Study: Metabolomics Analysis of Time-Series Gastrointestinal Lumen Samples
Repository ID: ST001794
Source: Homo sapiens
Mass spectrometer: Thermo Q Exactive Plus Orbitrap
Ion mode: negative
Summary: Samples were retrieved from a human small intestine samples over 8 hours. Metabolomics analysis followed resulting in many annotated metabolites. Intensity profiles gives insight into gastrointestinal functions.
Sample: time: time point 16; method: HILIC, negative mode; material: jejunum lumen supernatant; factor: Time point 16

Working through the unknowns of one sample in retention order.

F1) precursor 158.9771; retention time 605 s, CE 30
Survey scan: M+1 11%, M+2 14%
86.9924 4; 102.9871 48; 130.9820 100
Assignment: Reads as magnesium adduct ion (MgC3H3O6-). (p = 0.86)

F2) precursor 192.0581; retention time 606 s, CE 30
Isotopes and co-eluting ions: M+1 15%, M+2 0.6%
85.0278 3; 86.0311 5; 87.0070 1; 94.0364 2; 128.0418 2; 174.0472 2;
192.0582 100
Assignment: Composition C7H11O6-; not identified further. What was isolated is the M+1 isotope of that ion.

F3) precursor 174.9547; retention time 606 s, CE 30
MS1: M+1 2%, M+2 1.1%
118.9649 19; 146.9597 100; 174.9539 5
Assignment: Reads as inorganic or metal-containing ion. A better scan would help confirm this. (p = 0.78)
